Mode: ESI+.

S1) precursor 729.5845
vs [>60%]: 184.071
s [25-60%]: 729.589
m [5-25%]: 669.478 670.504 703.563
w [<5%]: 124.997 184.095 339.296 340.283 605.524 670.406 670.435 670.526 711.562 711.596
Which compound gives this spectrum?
Tentative composition C41H82N2O6P+. Elutes at 161 s.

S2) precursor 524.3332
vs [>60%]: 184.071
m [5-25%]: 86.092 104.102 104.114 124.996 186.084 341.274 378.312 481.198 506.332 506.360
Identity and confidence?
Composition C25H51NO8P+; not identified further. This scan alone may not settle the call. Elutes at 159 s.

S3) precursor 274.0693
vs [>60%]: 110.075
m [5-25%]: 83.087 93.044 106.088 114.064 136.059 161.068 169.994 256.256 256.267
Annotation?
Tentative composition C9H17KNO6+. Another ion of the same compound would help confirm this. Much of the strong signal is not assigned to this ion. The spectrum may be mixed. Elutes at 161 s.

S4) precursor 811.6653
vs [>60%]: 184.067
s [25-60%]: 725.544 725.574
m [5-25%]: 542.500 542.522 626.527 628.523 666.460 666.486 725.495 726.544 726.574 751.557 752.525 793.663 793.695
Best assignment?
Tentative composition C47H92N2O6P+. Another ion of the same compound would help confirm this. Elutes at 160 s.

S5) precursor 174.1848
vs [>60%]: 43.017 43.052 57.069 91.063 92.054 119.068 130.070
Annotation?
Tentative composition C10H24NO+. Much of the strong signal is not assigned to this ion. Elutes at 154 s.

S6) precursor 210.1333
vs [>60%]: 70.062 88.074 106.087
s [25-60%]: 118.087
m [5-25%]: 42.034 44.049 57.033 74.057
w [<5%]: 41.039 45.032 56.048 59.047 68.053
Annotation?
Tentative composition C8H20NO5+. This scan alone may not settle the call. Elutes at 159 s.

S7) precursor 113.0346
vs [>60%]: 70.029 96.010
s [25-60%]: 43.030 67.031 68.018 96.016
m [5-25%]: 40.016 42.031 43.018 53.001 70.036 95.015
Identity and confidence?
Composition C4H5N2O2+; not identified further. This scan alone may not settle the call. Elutes at 161 s.

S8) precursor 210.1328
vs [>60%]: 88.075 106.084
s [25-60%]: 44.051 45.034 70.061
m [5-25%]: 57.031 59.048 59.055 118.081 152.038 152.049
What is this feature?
Composition C8H20NO5+; not identified further. Much of the strong signal is not assigned to this ion. Elutes at 155 s.

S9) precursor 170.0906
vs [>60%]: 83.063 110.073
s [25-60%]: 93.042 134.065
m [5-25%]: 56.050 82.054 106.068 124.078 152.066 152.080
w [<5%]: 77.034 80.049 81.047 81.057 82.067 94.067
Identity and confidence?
Tentative composition C7H12N3O2+. The call may need more than this one scan. Much of the strong signal is not assigned to this ion. Elutes at 161 s.

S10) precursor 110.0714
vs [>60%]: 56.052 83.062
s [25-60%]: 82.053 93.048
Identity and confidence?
Composition C5H8N3+; not identified further. This scan alone may not settle the call. Elutes at 162 s.

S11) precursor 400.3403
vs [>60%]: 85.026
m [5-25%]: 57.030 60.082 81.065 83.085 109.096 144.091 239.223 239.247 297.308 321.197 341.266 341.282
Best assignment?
Composition C23H46NO4+; not identified further. This scan alone may not settle the call. Elutes at 154 s.

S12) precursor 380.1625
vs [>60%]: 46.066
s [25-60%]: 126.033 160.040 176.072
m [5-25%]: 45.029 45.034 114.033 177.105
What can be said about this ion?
Fragments with one fitting formula: 46.066 C2H8N+, 45.034 C2H5O+. Elutes at 154 s.

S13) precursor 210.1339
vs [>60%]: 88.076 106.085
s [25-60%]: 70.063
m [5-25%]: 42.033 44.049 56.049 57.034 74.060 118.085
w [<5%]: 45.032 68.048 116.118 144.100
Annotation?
[M+H]+ of C8H19NO5, probably bis-tris, OCCN(CCO)C(CO)(CO)CO. Class: Organonitrogen compounds. Elutes at 160 s.
Possible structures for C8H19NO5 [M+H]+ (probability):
  bis-tris, OCCN(CCO)C(CO)(CO)CO (0.76)
  something else (0.24)
Assigned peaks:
  m/z 42.033 C2H4N+
  m/z 44.049 C2H6N+
  m/z 45.032 C2H5O+
  m/z 56.049 C3H6N+
  m/z 57.034 C3H5O+
  m/z 74.060 C3H8NO+
  m/z 88.076 C4H10NO+
  m/z 106.085 C4H12NO2+ (*N(CCO)CCO)
  m/z 118.085 C5H12NO2+ (C3H8O3 lost)

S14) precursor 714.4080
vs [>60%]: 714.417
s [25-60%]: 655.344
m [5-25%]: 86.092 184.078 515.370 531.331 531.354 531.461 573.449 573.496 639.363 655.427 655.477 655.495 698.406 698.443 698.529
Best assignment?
Composition C35H66KNO9P+; not identified further. Another ion of the same compound would help confirm this. Elutes at 157 s.

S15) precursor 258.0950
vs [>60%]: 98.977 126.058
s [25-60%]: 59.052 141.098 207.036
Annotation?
Composition C9H17NNaO6+; not identified further. Another ion of the same compound would help confirm this. Much of the strong signal is not assigned to this ion. Elutes at 158 s.

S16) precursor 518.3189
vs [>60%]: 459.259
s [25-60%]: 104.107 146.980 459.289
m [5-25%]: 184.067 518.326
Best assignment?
Tentative composition C24H50NNaO7P+. This scan alone may not settle the call. Elutes at 155 s.

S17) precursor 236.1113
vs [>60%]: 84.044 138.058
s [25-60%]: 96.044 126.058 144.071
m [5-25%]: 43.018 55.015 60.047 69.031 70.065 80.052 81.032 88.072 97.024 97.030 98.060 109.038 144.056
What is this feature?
Likely formula C9H17NO6 ([M+H]+, ion C9H18NO6+). Much of the strong signal is not assigned to this ion. Elutes at 160 s.

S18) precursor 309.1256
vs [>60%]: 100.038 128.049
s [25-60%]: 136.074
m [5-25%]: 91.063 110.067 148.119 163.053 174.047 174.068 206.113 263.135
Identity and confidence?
[M+H]+ of C15H20N2O3S, probably benzylpenilloic acid, CC1(C)SC(CNC(=O)Cc2ccccc2)NC1C(=O)O. This scan alone may not settle the call. Elutes at 157 s.
Possible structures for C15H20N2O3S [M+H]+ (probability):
  benzylpenilloic acid, CC1(C)SC(CNC(=O)Cc2ccccc2)NC1C(=O)O (0.74)
  something else (0.26)
Assigned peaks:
  m/z 100.038 C4H6NO2+
  m/z 128.049 C9H6N+

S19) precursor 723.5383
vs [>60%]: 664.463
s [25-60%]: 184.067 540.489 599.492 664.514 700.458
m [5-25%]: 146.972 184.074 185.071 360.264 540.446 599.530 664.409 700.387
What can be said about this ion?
Probably SM 34:2;O2, C39H77N2O6P, as [M+Na]+. Another ion of the same compound would help confirm this. Elutes at 156 s.
Assigned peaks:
  m/z 664.463 C36H68NNaO6P+ (C3H9N lost)

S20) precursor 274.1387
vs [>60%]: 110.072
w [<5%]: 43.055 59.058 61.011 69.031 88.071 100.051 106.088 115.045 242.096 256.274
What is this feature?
Not annotated. Elutes at 157 s.

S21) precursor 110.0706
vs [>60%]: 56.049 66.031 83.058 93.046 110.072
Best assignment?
Composition C5H8N3+; not identified further. This scan alone may not settle the call. Elutes at 157 s.

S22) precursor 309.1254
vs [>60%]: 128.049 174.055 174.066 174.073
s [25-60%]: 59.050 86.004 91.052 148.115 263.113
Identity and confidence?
Tentatively benzylpenilloic acid, CC1(C)SC(CNC(=O)Cc2ccccc2)NC1C(=O)O (C15H20N2O3S, [M+H]+). Elutes at 154 s.
Possible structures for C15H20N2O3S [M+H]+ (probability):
  benzylpenilloic acid, CC1(C)SC(CNC(=O)Cc2ccccc2)NC1C(=O)O (0.69)
  something else (0.31)
Assigned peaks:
  m/z 59.050 C3H7O+
  m/z 128.049 C9H6N+
  m/z 174.055 C10H8NO2+

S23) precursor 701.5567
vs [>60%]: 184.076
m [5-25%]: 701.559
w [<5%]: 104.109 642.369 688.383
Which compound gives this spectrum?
Likely formula C39H77N2O6P ([M+H]+, ion C39H78N2O6P+). This scan alone may not settle the call. Elutes at 159 s.
Assigned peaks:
  m/z 184.076 C12H10NO+
  m/z 701.559 precursor

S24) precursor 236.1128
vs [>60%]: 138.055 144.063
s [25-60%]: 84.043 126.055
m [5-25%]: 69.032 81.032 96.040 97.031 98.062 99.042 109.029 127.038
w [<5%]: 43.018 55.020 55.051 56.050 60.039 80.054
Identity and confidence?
Likely formula C9H17NO6 ([M+H]+, ion C9H18NO6+). Class: Organooxygen compounds. This scan alone may not settle the call. Elutes at 161 s.
Possible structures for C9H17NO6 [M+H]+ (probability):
  Methyl 2-acetamido-2-deoxy-glucopyranoside, COC1OC(CO)C(O)C(O)C1NC(C)=O (0.10)
  COC1C(O)C(CO)OC(O)C1NC(C)=O (0.04)
  something else (0.86)
Assigned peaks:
  m/z 43.018 C2H3O+
  m/z 56.050 C3H6N+
  m/z 69.032 C4H5O+
  m/z 84.043 C4H6NO+
  m/z 109.029 C6H5O2+
  m/z 126.055 C6H8NO2+
  m/z 127.038 C6H7O3+
  m/z 138.055 C7H8NO2+ (C2H10O4 lost)

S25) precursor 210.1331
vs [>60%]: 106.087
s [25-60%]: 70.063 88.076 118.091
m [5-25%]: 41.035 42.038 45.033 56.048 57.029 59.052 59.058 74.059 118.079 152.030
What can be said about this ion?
Tentatively bis-tris, OCCN(CCO)C(CO)(CO)CO or a related isomer (C8H19NO5, [M+H]+). Elutes at 155 s.
Possible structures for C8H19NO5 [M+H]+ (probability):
  bis-tris, OCCN(CCO)C(CO)(CO)CO (0.43)
  OCCN(CCO)CC(O)C(O)CO (in silico) (0.03)
  something else (0.54)
Assigned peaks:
  m/z 45.033 C2H5O+
  m/z 74.059 C3H8NO+
  m/z 88.076 C4H10NO+
  m/z 106.087 C4H12NO2+

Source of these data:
Species: Homo sapiens
Mass spectrometer: ABI Sciex 6600 TripleTOF
Study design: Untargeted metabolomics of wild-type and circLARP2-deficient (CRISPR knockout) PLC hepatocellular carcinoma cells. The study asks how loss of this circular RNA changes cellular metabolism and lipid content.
Material: Cultured cells
Strain: PLC/PRF/5 (PLC) hepatocellular carcinoma cell line
Genotype: wild type
Sample: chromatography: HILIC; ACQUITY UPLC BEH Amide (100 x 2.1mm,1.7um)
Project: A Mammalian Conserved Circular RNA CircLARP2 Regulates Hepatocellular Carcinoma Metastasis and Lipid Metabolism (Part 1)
